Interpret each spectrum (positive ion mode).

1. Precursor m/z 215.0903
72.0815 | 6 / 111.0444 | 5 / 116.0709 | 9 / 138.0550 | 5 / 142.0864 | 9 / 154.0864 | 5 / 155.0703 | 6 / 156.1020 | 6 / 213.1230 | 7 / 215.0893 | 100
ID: Small ions: 72.0815 C4H10N+. It comes off at 123 s.

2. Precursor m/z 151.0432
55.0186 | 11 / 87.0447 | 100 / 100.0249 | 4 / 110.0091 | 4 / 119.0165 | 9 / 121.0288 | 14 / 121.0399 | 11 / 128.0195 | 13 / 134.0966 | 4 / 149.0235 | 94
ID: Likely formula C5H10O3S ([M+H]+, ion C5H11O3S+). It comes off at 115 s.

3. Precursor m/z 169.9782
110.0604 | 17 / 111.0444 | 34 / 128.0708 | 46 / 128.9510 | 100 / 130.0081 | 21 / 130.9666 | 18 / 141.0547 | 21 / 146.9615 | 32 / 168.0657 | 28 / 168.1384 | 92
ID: Likely iron adduct ion: FeC4H6N2O2+. A better scan would help confirm this. It comes off at 123 s.

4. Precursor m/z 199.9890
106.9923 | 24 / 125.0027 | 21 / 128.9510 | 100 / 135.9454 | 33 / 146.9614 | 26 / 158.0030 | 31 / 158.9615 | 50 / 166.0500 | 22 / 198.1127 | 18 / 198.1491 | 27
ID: Likely iron adduct ion: FeC5H8N2O3+. A better scan would help confirm this. It comes off at 119 s.

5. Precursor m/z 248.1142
84.0450 | 44 (C4H6NO+) / 126.0552 | 86 (C6H8NO2+) / 138.0552 | 40 (C7H8NO2+) / 144.0657 | 47 (C6H10NO3+) / 161.0962 | 59 / 170.0814 | 52 (C8H12NO3+ loss of C2H6O3) / 224.9275 | 68 / 230.1020 | 70 (C10H16NO5+ loss of H2O) / 246.1486 | 53 / 248.1126 | 100 (C10H18NO6+ precursor)
ID: Ion formula probably C10H18NO6+. It comes off at 122 s.
Chance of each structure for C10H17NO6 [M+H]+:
C=COC1OC(CO)C(O)C(O)C1NC(C)=O (0.09)
CC(=O)OC1C(C)OC(O)C(N)C1OC(C)=O (0.04)
something else (0.87)

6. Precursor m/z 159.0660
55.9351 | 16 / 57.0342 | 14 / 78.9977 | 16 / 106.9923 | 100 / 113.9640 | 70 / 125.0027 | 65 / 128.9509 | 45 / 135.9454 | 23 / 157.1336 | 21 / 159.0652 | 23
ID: Ion formula probably C7H11O4+. Possibly formed in the source. Some main peaks are unassigned, so the spectrum may be mixed. It comes off at 119 s.

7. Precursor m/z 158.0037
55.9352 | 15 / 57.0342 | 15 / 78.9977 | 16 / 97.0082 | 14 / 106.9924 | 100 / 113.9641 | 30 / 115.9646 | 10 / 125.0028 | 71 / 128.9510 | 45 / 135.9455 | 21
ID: No confident match or formula. It comes off at 125 s.

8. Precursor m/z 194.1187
74.0607 | 5 (C3H8NO+) / 81.0342 | 6 (C5H5O+) / 89.0603 | 8 / 135.0442 | 4 (C8H7O2+ loss of C3H9N) / 136.0758 | 5 (C8H10NO+ loss of C3H6O) / 176.1072 | 4 (C11H14NO+ loss of H2O) / 177.0579 | 3 / 192.1022 | 14 / 192.1385 | 15 / 194.1178 | 100 (C11H16NO2+ precursor)
ID: Likely formula C11H15NO2 ([M+H]+, ion C11H16NO2+). It comes off at 125 s.

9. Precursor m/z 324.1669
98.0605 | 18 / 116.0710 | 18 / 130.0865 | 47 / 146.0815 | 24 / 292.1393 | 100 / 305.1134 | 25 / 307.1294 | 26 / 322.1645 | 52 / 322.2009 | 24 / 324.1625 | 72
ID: Mass differences fit CH4O to 292.1393. Small ions: 146.0815 C6H12NO3+, 116.0710 C5H10NO2+, 98.0605 C5H8NO+. It comes off at 127 s.

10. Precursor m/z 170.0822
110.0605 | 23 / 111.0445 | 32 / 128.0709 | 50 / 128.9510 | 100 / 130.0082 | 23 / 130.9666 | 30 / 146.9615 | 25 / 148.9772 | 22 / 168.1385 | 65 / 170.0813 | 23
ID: Ion formula C8H12NO3+; adduct and structure open. It comes off at 125 s.

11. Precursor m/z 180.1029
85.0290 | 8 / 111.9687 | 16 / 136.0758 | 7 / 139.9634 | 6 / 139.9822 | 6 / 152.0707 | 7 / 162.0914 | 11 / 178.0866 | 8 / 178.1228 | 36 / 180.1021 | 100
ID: Ion formula C10H14NO2+; adduct and structure open. It comes off at 117 s.

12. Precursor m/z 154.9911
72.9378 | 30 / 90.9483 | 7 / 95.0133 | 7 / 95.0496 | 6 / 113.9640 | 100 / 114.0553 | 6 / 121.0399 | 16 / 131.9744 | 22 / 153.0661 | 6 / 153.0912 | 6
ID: Likely iron adduct ion: FeC4H7N2O+. It comes off at 126 s.

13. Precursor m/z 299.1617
208.0585 | 6 / 224.1158 | 6 (C11H16N2O3+•) / 225.1238 | 10 (C11H17N2O3+ loss of C3H6O2) / 226.0689 | 13 / 239.1391 | 7 (C12H19N2O3+ loss of C2H4O2) / 252.1108 | 14 (C12H16N2O4+•) / 253.1184 | 10 (C12H17N2O4+ loss of C2H6O) / 284.1372 | 8 (C13H20N2O5+•) / 297.1429 | 8 / 299.1597 | 100 (C14H23N2O5+ precursor)
ID: Ion formula probably C14H23N2O5+. It comes off at 127 s.

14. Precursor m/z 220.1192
83.0498 | 26 (C5H7O+) / 111.0445 | 38 (C6H7O2+) / 126.0552 | 34 (C6H8NO2+ loss of C3H10O3) / 128.0709 | 50 (C6H10NO2+ loss of C3H8O3) / 138.0551 | 57 (C7H8NO2+ loss of C2H10O3) / 156.1021 | 37 (C8H14NO2+ loss of CH2O2 + H2O) / 170.0813 | 34 (C8H12NO3+ loss of CH6O2) / 188.0919 | 76 (C8H14NO4+ loss of CH4O) / 188.1283 | 44 / 218.1177 | 100
ID: Likely formula C9H17NO5 ([M+H]+, ion C9H18NO5+). Likely class: Organooxygen compounds. It comes off at 117 s.

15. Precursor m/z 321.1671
84.0450 | 77 (C4H6NO+) / 130.0501 | 36 (C5H8NO3+) / 193.0973 | 69 (C10H13N2O2+) / 194.0813 | 50 (C10H12NO3+) / 235.1079 | 100 (C12H15N2O3+ loss of CH10O4) / 253.1183 | 84 (C12H17N2O4+ loss of CH8O3) / 289.1393 | 49 (C12H21N2O6+ loss of CH4O) / 303.0982 | 38 / 305.1138 | 59 / 321.1646 | 74 (C13H25N2O7+ precursor)
ID: Likely formula C13H24N2O7 ([M+H]+, ion C13H25N2O7+). It comes off at 124 s.

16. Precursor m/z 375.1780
244.1061 | 3 (C10H16N2O5+•) / 256.1056 | 4 (C11H16N2O5+•) / 257.1136 | 4 (C11H17N2O5+) / 310.1155 | 4 (C14H18N2O6+•) / 316.1262 | 7 (C13H20N2O7+•) / 331.1495 | 16 (C14H23N2O7+ loss of C2H4O) / 342.1425 | 4 (C15H22N2O7+•) / 345.1155 | 4 / 360.1527 | 4 (C15H24N2O8+•) / 375.1765 | 100 (C16H27N2O8+ precursor)
ID: Likely formula C16H26N2O8 ([M+H]+, ion C16H27N2O8+). It comes off at 120 s.

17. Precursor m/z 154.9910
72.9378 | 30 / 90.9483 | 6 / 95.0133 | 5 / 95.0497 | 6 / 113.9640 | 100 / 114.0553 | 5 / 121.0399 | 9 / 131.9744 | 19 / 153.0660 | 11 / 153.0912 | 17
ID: Likely iron adduct ion: FeC4H7N2O+. It comes off at 119 s.

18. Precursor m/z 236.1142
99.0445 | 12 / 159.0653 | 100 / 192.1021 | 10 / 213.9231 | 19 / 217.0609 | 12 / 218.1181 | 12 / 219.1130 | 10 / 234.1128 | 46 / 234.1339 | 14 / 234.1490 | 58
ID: Ion formula probably C9H18NO6+. A better scan would help confirm this. It comes off at 124 s.

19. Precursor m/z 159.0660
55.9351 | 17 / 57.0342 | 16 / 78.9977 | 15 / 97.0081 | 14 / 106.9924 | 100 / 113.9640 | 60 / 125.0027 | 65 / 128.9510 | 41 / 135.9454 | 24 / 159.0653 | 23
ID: Ion formula C7H11O4+; adduct and structure open. Possibly formed in the source. Some main peaks are unassigned, so the spectrum may be mixed. It comes off at 124 s.

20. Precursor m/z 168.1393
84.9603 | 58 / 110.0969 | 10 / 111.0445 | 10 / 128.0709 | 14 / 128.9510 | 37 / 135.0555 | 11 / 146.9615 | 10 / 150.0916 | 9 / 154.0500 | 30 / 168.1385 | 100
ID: Ion formula probably C10H18NO+. A better scan would help confirm this. It comes off at 126 s.

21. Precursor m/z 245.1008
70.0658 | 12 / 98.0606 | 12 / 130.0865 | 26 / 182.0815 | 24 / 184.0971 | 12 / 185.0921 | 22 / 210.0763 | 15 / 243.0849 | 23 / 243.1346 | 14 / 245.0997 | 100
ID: Small ions: 98.0606 C5H8NO+, 70.0658 C4H8N+. Possible markers: 70.0658 (proline immonium). It comes off at 117 s.

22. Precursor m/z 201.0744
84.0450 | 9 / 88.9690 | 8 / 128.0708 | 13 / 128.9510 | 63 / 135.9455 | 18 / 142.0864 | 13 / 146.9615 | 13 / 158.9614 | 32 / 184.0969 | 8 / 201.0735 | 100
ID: Ion formula probably C7H14NaO5+. The call may need more than this one scan. It comes off at 118 s.

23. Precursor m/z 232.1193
102.0555 | 100 (C4H8NO2+) / 104.0711 | 41 (C4H10NO2+) / 111.0445 | 16 (C6H7O2+) / 124.0396 | 21 (C6H6NO2+) / 126.0553 | 20 (C6H8NO2+) / 162.0762 | 88 (C6H12NO4+ loss of C4H6O) / 173.0923 | 24 / 184.0607 | 19 (C8H10NO4+ loss of C2H8O) / 195.0766 | 26 / 232.1183 | 38 (C10H18NO5+ precursor)
ID: Likely formula C10H17NO5 ([M+H]+, ion C10H18NO5+). It comes off at 120 s.

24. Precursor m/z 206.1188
74.0607 | 10 (C3H8NO+) / 86.0970 | 9 (C5H12N+) / 99.0446 | 9 (C5H7O2+) / 111.0445 | 5 (C6H7O2+ loss of C6H9N) / 118.0866 | 19 (C5H12NO2+ loss of C7H4) / 149.0235 | 13 / 174.1127 | 4 / 184.9695 | 16 / 204.1386 | 11 / 206.1178 | 100 (C12H16NO2+ precursor)
ID: Ion formula probably C12H16NO2+. The call may need more than this one scan. It comes off at 121 s.

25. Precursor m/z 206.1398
74.0608 | 19 (C3H8NO+) / 97.0654 | 15 (C6H9O+) / 98.0606 | 16 (C5H8NO+) / 99.0446 | 46 (C5H7O2+) / 118.0866 | 39 (C5H12NO2+ loss of C4H8O2) / 149.0236 | 39 / 174.1128 | 17 (C8H16NO3+ loss of CH4O) / 184.9695 | 57 / 204.1387 | 19 / 206.1390 | 100 (C9H20NO4+ precursor)
ID: Ion formula probably C9H20NO4+. It comes off at 116 s.

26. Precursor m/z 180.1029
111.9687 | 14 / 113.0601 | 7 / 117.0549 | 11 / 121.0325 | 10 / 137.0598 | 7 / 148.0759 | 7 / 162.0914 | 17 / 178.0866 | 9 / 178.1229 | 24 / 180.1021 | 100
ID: Ion formula C10H14NO2+; adduct and structure open. It comes off at 123 s.

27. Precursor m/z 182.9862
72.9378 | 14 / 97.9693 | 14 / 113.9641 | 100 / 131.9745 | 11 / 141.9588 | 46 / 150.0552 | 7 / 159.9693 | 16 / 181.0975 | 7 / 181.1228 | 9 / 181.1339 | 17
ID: Likely inorganic or metal-containing ion. It comes off at 125 s.

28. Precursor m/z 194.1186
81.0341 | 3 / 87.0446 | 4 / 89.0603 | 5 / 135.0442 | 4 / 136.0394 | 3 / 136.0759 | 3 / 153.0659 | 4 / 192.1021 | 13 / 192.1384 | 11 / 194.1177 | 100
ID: Likely formula C11H15NO2 ([M+H]+, ion C11H16NO2+). It comes off at 119 s.

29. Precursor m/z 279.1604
70.0659 | 7 / 136.0619 | 7 / 149.0235 | 100 (C8H5O3+) / 150.0269 | 8 / 230.1027 | 6 / 248.1133 | 11 / 261.1236 | 6 / 262.9679 | 8 / 277.1181 | 10 / 277.1533 | 8
ID: [M+H]+ of C16H22O4; a weak lead is Dibutyl phthalate, CCCCOC(=O)c1ccccc1C(=O)OCCCC or something close to it. Likely class: Benzene and substituted derivatives. It comes off at 126 s.
Chance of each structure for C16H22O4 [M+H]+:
Dibutyl phthalate, CCCCOC(=O)c1ccccc1C(=O)OCCCC (0.24)
Butyl isobutyl phthalate, CCCCOC(=O)c1ccccc1C(=O)OCC(C)C (0.17)
Diisobutyl phthalate, CC(C)COC(=O)c1ccccc1C(=O)OCC(C)C (0.03)
Octyl hydrogen phthalate, CCCCCCCCOC(=O)c1ccccc1C(=O)O (0.03)
something else (0.53)

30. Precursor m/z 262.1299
125.0712 | 40 / 126.0553 | 41 (C6H8NO2+) / 128.0710 | 63 (C6H10NO2+) / 167.0818 | 33 / 169.0974 | 51 / 170.0815 | 64 (C8H12NO3+ loss of C3H8O3) / 195.0767 | 78 / 229.1185 | 31 / 260.1286 | 46 / 262.1288 | 100 (C11H20NO6+ precursor)
ID: Ion formula probably C11H20NO6+. Possibly formed in the source. It comes off at 121 s.

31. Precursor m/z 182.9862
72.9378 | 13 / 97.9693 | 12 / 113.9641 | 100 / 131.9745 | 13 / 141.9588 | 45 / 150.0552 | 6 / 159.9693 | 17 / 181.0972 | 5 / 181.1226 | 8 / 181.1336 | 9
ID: Likely inorganic or metal-containing ion. It comes off at 119 s.

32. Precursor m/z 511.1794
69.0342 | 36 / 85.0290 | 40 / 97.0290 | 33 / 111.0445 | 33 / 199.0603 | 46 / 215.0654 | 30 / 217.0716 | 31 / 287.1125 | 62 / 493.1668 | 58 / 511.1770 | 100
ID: Tentative formulas, best first: C19H31N2O14+ (100% of fragment height). If C19H31N2O14+: fragment formulas: 493.1668 C19H29N2O13+, 287.1125 C13H19O7+, 217.0716 C9H13O6+, 199.0603 C9H11O5+, 111.0445 C6H7O2+, 97.0290 C5H5O2+, 85.0290 C4H5O2+, 69.0342 C4H5O+. Mass differences fit H2O to 493.1668. It comes off at 124 s.

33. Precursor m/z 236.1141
99.0445 | 8 (C5H7O2+) / 159.0653 | 100 (C7H11O4+ loss of C2H7NO2) / 160.0685 | 7 / 193.0970 | 7 / 213.9232 | 14 / 218.1176 | 8 / 219.1123 | 7 / 234.1127 | 24 / 234.1338 | 8 / 234.1489 | 36
ID: Ion formula probably C9H18NO6+. It comes off at 118 s.
Chance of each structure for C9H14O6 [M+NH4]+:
triacetin, CC(=O)OCC(COC(C)=O)OC(C)=O (0.30)
something else (0.70)

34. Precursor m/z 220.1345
99.0446 | 4 (C5H7O2+) / 111.0445 | 7 (C6H7O2+) / 112.0761 | 4 (C6H10NO+) / 128.0709 | 9 (C6H10NO2+ loss of C7H8) / 170.0814 | 10 / 188.0920 | 11 / 202.1228 | 5 (C13H16NO+ loss of H2O) / 203.0816 | 7 / 218.1182 | 11 / 220.1336 | 100 (C13H18NO2+ precursor)
ID: Ion formula probably C13H18NO2+. It comes off at 125 s.

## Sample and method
Listed for the study as a whole: Synechococcus, environmental samples
Mass spectrometer: Q Exactive HF-X
Preparation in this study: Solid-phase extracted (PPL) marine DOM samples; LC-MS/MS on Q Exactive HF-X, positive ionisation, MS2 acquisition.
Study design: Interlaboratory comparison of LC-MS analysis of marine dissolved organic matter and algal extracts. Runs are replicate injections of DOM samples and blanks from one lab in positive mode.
Method: positive mode, MS2, Q Exactive HF-X
Dataset: DOM Interlab-LCMS 2021 - lab 18
